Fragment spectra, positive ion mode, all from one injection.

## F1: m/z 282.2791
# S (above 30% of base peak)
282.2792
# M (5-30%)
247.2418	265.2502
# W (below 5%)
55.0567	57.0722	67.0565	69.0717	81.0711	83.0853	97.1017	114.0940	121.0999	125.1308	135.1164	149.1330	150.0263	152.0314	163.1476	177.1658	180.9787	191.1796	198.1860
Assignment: Composition C18H36NO+; not identified further. RT 2.7 min.

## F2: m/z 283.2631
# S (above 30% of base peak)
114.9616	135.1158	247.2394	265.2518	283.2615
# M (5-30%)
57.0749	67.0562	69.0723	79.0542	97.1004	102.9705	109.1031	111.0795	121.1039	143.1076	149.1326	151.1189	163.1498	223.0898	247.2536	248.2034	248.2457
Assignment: Ion formula probably C18H35O2+. A better scan would help confirm this. RT 2.9 min.

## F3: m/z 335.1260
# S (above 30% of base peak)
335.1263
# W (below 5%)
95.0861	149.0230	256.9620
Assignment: Likely Benzyl butyl phthalate, CCCCOC(=O)c1ccccc1C(=O)OCc1ccccc1 or a close isomer (C19H20O4, [M+Na]+). Class: Benzene and substituted derivatives. Another ion of the same compound would help confirm this. (p = 0.73). RT 2.9 min.
Assigned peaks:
- 95.0861: C7H11+
- 149.0230: C8H5O3+
- 335.1263: C19H20NaO4+ (precursor)

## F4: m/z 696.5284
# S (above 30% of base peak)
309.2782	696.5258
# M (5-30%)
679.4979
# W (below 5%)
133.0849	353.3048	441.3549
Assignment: [M+NH4]+ of C36H70O11; a weak lead is CCCCCCCCC=CCCCCCCCC(=O)OCCOCCOCCOCCOCCOCCOCCOCCOCCO or something close to it. Class: Fatty Acyls. (p = 0.59). RT 2.9 min.
Ranked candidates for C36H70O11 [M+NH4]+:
- CCCCCCCCC=CCCCCCCCC(=O)OCCOCCOCCOCCOCCOCCOCCOCCOCCO, p=0.59
- other, p=0.41
Assigned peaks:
- 309.2782: C20H37O2+
- 679.4979: C36H71O11+ (loss of NH3)
- 696.5258: C36H74NO11+ (precursor)

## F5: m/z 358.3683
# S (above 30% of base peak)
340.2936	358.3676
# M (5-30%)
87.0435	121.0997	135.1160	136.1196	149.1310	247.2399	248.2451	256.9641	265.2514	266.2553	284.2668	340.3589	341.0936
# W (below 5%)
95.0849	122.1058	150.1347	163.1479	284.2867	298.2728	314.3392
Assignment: Ion formula probably C22H48NO2+. RT 2.9 min.

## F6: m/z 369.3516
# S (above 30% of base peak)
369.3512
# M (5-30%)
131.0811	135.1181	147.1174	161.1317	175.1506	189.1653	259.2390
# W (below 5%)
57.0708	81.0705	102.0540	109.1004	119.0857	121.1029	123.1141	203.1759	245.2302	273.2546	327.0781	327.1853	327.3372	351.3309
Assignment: Composition C27H45+; not identified further. RT 2.9 min.

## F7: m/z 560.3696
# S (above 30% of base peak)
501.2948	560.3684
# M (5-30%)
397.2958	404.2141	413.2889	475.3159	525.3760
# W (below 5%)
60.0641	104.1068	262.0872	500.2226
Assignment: Likely formula C27H56NO7P ([M+Na]+, ion C27H56NNaO7P+). Class: Glycerophospholipids. A better scan would help confirm this. (p = 0.89). RT 3.0 min.
Assigned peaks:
- 104.1068: C5H14NO+
- 404.2141: C17H36NNaO6P+
- 501.2948: C24H47NaO7P+ (loss of C3H9N)
- 560.3684: C27H56NNaO7P+ (precursor)

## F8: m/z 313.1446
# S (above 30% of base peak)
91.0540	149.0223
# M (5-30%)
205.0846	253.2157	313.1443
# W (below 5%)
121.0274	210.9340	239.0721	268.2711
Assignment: [M+H]+ of C19H20O4; a weak lead is Benzyl butyl phthalate, CCCCOC(=O)c1ccccc1C(=O)OCc1ccccc1 or something close to it. Class: Benzene and substituted derivatives. (p = 0.51). RT 3.0 min.
Ranked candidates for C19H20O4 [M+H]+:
- Benzyl butyl phthalate, CCCCOC(=O)c1ccccc1C(=O)OCc1ccccc1, p=0.51
- other, p=0.49
Assigned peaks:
- 91.0540: C7H7+
- 149.0223: C8H5O3+
- 205.0846: C12H13O3+
- 313.1443: C19H21O4+ (precursor)

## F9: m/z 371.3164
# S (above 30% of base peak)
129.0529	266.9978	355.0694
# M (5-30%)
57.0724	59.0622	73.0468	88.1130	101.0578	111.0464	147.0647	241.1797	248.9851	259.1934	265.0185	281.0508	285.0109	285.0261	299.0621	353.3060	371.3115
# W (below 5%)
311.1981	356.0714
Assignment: Composition C22H43O4+; not identified further. A better scan would help confirm this. RT 3.0 min.

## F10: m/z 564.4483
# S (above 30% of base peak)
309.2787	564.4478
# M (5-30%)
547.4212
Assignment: Likely CCCCCCCCC=CCCCCCCCC(=O)OCCOCCOCCOCCOCCOCCO or a close isomer (C30H58O8, [M+NH4]+). Class: Fatty Acyls. (p = 0.74). RT 3.0 min.
Ranked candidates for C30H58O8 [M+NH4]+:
- CCCCCCCCC=CCCCCCCCC(=O)OCCOCCOCCOCCOCCOCCO, p=0.74
- other, p=0.26
Assigned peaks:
- 309.2787: C20H37O2+
- 547.4212: C30H59O8+ (loss of NH3)
- 564.4478: C30H62NO8+ (precursor)

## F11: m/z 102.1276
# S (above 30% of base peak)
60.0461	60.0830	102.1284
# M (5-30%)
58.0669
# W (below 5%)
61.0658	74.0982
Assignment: Ion formula probably C6H16N+. RT 3.1 min.

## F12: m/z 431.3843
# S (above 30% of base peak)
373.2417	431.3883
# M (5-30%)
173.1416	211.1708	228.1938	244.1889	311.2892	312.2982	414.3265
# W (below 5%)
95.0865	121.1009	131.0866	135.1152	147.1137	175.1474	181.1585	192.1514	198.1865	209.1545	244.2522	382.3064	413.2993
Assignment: By mass alone: 121.1009 C9H13+, 95.0865 C7H11+. RT 3.1 min.

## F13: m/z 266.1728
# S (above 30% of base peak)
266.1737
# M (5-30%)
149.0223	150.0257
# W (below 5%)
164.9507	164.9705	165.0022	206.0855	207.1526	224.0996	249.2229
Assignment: Composition C13H25NNaO3+; not identified further. Another ion of the same compound would help confirm this. RT 3.1 min.

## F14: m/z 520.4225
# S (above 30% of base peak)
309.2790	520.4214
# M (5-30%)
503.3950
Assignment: Likely formula C28H54O7 ([M+NH4]+, ion C28H58NO7+). Much of the strong signal is not assigned to this ion. RT 3.1 min.

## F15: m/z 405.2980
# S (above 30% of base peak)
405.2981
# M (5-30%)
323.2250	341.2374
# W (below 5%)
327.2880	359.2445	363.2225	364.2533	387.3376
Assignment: Ion formula probably C23H42NaO4+. Another ion of the same compound would help confirm this. RT 3.2 min.

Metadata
Organism or sample type: Homo sapiens
Strain: Huh7 Lok cell line
Treatment: oleic acid
Dose: 200 uM
Genotype: empty vector
Time: 24 h
Medium: delipidated serum DMEM
Method: QTOF positive mode
Material: cells
Project: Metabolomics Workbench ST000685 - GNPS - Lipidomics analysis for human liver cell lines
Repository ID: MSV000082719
